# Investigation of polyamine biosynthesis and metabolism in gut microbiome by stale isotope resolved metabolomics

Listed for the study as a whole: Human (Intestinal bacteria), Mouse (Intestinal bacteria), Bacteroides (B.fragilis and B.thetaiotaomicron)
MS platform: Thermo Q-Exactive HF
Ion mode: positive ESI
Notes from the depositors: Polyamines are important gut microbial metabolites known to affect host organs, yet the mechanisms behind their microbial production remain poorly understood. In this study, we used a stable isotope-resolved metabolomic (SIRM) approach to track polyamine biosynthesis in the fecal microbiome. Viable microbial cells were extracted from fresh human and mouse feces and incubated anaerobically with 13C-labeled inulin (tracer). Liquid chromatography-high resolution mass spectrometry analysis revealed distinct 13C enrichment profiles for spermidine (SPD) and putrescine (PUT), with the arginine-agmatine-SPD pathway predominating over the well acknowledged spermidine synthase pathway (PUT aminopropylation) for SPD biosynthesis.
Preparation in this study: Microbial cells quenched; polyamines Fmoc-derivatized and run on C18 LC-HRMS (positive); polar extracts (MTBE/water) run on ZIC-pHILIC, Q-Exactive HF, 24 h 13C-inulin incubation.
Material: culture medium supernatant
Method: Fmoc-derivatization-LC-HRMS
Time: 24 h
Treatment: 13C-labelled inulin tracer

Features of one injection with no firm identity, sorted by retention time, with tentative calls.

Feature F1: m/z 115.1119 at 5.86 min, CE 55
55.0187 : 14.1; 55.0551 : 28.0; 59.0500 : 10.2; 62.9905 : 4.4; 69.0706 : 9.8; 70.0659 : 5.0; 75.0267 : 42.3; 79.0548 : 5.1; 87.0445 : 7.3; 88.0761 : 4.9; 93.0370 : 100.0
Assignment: Ion C7H15O+, likely [M+H]+ of C7H14O; structure open. Much of the strong signal is not assigned to this ion. The spectrum may be mixed.

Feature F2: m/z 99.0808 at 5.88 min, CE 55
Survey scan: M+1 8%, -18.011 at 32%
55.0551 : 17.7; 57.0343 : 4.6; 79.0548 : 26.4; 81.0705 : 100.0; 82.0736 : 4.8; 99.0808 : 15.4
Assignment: Ion C6H11O+, likely [M+H]+ of C6H10O; structure open. Estimated probability 0.79.
Chance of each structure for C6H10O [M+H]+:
Cyclohexanone, O=C1CCCCC1, p=0.25
3-methylcyclopentanone, CC1CCC(=O)C1, p=0.08
4-hexen-3-one, CC=CC(=O)CC, p=0.07
none of these, p=0.60
Peaks:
99.0808 precursor
81.0705 C6H9+ loss of H2O
57.0343 C3H5O+ loss of C3H6
55.0551 C4H7+ loss of C2H4O

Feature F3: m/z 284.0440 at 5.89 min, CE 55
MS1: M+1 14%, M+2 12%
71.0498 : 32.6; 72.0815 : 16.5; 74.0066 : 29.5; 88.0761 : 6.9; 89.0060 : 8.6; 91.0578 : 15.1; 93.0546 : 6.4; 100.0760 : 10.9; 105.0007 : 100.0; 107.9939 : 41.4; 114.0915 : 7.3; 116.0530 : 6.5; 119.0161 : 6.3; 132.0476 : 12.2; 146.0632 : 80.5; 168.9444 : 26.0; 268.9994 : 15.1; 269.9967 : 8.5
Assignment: By mass alone: 114.0915 C6H12NO+, 100.0760 C5H10NO+, 93.0546 C3H9O3+, 88.0761 C4H10NO+. No confident formula. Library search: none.

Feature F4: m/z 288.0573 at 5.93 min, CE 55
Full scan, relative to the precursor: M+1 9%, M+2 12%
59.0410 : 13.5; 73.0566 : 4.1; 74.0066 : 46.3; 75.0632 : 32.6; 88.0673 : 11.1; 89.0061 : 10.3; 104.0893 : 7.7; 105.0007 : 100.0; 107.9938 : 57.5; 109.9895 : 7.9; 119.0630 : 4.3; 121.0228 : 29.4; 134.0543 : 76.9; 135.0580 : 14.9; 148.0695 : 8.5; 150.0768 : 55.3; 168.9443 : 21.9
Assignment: Precursor loses C6H12O6 to 107.9938. No confident formula. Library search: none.

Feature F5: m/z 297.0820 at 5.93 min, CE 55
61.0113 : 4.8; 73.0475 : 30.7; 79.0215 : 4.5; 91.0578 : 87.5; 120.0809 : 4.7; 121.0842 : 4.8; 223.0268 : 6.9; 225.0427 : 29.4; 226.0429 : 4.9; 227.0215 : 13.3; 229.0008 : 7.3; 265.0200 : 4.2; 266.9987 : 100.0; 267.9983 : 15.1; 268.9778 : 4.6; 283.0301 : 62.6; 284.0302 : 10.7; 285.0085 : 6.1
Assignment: Likely siloxane background ion. Estimated probability 0.95.

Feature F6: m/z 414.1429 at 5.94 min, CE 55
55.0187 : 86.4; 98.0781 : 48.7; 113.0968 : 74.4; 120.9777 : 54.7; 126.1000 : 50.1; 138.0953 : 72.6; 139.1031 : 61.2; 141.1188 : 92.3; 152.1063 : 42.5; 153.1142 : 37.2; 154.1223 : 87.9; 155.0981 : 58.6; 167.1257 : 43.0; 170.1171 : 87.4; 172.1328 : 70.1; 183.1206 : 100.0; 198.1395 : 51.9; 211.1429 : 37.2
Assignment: By mass alone: 153.1142 C7H13N4+. No confident formula. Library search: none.

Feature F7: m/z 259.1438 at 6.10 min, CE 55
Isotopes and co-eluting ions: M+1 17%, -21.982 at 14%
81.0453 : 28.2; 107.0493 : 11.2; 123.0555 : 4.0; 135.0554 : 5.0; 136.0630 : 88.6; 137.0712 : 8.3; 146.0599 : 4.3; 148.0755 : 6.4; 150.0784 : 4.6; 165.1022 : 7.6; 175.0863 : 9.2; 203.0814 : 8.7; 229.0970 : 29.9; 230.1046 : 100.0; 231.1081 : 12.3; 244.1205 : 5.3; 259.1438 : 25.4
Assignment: Tentatively 3-butan-2-yl-6-[(4-hydroxyphenyl)methyl]-1H-pyrazin-2-one, CCC(C)c1ncc(Cc2ccc(O)cc2)[nH]c1=O (C15H18N2O2, [M+H]+). Estimated probability 0.60.
Chance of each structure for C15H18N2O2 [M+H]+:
3-butan-2-yl-6-[(4-hydroxyphenyl)methyl]-1H-pyrazin-2-one, CCC(C)c1ncc(Cc2ccc(O)cc2)[nH]c1=O, p=0.60
none of these, p=0.40
Peaks:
259.1438 precursor
230.1046 C13H14N2O2+•
229.0970 C13H13N2O2+ loss of C2H6
203.0814 C11H11N2O2+ loss of C4H8
175.0863 C10H11N2O+ loss of C5H8O
165.1022 C9H13N2O+ loss of C6H6O
148.0755 C9H10NO+
146.0599 C9H8NO+
137.0712 C7H9N2O+
136.0630 C7H8N2O+•
135.0554 C7H7N2O+
123.0555 C6H7N2O+
107.0493 C7H7O+
81.0453 C4H5N2+

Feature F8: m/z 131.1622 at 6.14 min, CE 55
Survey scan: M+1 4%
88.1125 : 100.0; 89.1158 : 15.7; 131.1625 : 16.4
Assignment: Ion formula C8H20N+; adduct and structure open. Likely class: Organonitrogen compounds. The selected precursor is its M+1 isotope peak. Estimated probability 0.98.

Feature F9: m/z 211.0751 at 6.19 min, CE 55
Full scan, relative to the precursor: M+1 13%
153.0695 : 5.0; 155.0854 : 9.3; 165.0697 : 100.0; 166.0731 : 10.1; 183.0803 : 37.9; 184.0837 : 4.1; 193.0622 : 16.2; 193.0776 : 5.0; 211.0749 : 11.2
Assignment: Ion C14H11O2+, likely [M+H]+ of C14H10O2; structure open. Estimated probability 0.86.
Peaks:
211.0749 precursor
183.0803 C13H11O+ loss of CO
165.0697 C13H9+ loss of CH2O2
155.0854 C12H11+ loss of C2O2
153.0695 C12H9+ loss of C2H2O2

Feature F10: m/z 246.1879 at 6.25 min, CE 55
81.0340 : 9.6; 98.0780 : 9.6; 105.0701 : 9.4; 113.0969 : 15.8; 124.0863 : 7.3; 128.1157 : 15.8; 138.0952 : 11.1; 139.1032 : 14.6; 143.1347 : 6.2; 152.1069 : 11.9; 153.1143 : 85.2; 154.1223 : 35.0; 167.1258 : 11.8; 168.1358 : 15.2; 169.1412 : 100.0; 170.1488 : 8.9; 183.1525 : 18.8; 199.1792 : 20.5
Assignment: No confident formula. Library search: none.

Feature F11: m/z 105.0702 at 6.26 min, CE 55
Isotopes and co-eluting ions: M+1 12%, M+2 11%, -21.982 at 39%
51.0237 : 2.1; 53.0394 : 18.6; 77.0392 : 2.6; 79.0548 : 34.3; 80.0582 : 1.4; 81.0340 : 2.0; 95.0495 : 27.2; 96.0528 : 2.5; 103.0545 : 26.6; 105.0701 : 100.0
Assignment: Ion formula C8H9+; adduct and structure open.

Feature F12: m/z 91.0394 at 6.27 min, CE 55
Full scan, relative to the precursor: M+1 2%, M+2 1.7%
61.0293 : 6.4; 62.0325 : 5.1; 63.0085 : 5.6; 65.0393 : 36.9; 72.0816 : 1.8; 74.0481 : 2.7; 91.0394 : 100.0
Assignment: Precursor loses C2H4 to 63.0085, CH2O to 61.0293. No confident formula. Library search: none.

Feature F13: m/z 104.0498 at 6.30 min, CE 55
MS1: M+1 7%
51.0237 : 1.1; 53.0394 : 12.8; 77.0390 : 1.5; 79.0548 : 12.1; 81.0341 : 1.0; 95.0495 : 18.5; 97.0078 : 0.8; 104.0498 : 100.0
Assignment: Ion formula C7H6N+; adduct and structure open.

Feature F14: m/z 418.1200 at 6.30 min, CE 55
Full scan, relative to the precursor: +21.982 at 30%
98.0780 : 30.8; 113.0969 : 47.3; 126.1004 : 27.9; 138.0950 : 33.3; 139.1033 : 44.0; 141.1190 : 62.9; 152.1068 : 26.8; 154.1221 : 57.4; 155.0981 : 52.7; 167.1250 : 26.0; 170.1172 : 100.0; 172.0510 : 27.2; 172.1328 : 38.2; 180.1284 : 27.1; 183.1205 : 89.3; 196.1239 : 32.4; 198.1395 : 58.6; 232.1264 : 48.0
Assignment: By mass alone: 152.1068 C9H14NO+. No confident formula. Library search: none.

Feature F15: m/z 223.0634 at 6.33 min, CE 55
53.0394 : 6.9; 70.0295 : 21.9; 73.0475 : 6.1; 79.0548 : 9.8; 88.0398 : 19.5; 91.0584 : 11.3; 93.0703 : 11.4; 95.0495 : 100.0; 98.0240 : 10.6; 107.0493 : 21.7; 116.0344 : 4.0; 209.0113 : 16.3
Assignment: By mass alone: 107.0493 C7H7O+, 95.0495 C6H7O+, 93.0703 C7H9+, 79.0548 C6H7+. No confident formula. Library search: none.

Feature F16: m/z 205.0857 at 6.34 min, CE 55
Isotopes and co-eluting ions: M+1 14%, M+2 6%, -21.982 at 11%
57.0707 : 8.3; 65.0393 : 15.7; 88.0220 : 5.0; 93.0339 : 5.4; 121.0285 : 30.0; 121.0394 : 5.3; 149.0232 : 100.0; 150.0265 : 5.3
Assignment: [M+H-H2O]+ of C12H14O4; probably Monobutyl phthalate, CCCCOC(=O)c1ccccc1C(=O)O or a near isomer. Likely class: Benzene and substituted derivatives. Estimated probability 0.87.
Chance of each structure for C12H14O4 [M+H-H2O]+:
Monobutyl phthalate, CCCCOC(=O)c1ccccc1C(=O)O, p=0.35
none of these, p=0.65
Peaks:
149.0232 C8H5O3+ loss of C4H8
121.0285 C7H5O2+ loss of C5H8O
93.0339 C6H5O+
65.0393 C5H5+
57.0707 C4H9+

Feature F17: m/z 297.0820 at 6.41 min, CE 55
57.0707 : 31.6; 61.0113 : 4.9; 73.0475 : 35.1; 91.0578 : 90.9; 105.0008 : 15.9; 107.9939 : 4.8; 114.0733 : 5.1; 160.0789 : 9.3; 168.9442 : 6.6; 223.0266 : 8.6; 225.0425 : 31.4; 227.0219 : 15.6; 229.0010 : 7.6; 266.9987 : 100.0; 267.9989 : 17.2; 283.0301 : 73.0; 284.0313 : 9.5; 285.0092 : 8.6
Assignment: Likely siloxane background ion. Estimated probability 0.95.

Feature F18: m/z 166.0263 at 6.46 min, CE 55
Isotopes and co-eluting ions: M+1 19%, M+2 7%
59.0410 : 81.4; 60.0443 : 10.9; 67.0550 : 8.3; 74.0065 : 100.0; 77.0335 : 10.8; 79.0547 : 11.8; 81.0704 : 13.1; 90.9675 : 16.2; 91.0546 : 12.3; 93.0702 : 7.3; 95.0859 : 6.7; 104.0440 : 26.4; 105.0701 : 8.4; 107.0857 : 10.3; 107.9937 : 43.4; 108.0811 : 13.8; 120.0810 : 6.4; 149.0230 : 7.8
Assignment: No confident formula. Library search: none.

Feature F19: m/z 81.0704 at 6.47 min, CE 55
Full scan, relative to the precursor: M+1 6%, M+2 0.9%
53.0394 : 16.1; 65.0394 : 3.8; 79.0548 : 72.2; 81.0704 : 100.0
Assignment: Precursor loses C2H4 to 53.0394. By mass alone: 79.0548 C6H7+. No confident formula. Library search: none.

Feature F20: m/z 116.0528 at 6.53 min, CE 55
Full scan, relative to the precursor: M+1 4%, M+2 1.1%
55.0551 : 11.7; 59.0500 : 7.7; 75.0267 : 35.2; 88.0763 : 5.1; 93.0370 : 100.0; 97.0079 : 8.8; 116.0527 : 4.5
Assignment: Best ion formula, uncertain: C5H10NS+. Much of the strong signal is not assigned to this ion.

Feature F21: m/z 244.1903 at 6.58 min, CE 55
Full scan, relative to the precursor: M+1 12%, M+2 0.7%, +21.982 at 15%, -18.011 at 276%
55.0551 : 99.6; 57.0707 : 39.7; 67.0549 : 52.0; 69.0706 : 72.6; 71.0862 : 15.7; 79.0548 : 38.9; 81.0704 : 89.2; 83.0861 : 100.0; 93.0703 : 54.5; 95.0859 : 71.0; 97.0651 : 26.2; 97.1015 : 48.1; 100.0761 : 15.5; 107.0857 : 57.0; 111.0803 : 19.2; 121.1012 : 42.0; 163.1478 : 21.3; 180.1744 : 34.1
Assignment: Ion C13H26NO3+, likely [M+H]+ of C13H25NO3; structure open. Estimated probability 0.90.
Peaks:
180.1744 C12H22N+ loss of CH2O2 + H2O
163.1478 C12H19+ loss of CH7NO3
121.1012 C9H13+
111.0803 C7H11O+
107.0857 C8H11+
100.0761 C5H10NO+
97.1015 C7H13+
97.0651 C6H9O+
95.0859 C7H11+
93.0703 C7H9+
83.0861 C6H11+
81.0704 C6H9+
79.0548 C6H7+
71.0862 C5H11+
69.0706 C5H9+
67.0549 C5H7+
57.0707 C4H9+
55.0551 C4H7+

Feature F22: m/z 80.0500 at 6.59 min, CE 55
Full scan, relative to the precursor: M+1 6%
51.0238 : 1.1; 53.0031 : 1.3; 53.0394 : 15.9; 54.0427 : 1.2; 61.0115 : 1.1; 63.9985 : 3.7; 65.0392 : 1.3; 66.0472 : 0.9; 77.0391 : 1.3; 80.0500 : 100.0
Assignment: Precursor loses HCN to 53.0394. No confident formula. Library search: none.

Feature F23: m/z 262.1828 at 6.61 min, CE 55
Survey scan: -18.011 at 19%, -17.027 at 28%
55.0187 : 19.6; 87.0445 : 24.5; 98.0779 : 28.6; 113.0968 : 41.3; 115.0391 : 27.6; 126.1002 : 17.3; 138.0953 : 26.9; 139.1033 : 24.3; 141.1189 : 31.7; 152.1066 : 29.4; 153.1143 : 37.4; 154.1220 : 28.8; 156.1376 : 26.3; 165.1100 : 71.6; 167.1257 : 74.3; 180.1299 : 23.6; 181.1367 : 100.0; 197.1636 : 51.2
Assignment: By mass alone: 87.0445 C4H7O2+. No confident formula. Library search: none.

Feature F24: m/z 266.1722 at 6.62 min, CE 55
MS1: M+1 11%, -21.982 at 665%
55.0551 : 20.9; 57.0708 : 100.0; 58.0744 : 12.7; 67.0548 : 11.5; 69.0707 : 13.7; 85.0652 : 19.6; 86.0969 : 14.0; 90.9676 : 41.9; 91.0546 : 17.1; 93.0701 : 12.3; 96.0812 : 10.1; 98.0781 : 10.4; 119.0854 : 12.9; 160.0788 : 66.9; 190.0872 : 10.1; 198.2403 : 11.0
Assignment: Ion C13H25NNaO3+, likely [M+Na]+ of C13H25NO3; structure open. This ion alone may not settle the call. Estimated probability 0.86.
Peaks:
119.0854 C9H11+
96.0812 C6H10N+
93.0701 C7H9+
91.0546 C7H7+
86.0969 C5H12N+
85.0652 C5H9O+
69.0707 C5H9+
67.0548 C5H7+
57.0708 C4H9+
55.0551 C4H7+

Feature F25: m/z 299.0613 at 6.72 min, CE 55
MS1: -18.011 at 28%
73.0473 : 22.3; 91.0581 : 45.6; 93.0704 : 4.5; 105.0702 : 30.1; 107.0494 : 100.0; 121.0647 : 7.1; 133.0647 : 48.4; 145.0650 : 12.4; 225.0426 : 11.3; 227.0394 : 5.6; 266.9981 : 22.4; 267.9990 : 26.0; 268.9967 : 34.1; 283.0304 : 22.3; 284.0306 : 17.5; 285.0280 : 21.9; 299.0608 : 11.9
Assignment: Tentative formulas, best first: C13H16ClN2O2S+ 0.52; C10H19O6S2+ 0.10. If right, neutral C13H15ClN2O2S, [M+H]+. If C13H16ClN2O2S+: peaks explained: 283.0304 C12H12ClN2O2S+, 225.0426 C10H10ClN2O2+, 145.0650 C10H9O+, 133.0647 C9H9O+, 121.0647 C8H9O+, 107.0494 C7H7O+, 105.0702 C8H9+, 93.0704 C7H9+, 91.0581 C4H11S+. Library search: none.
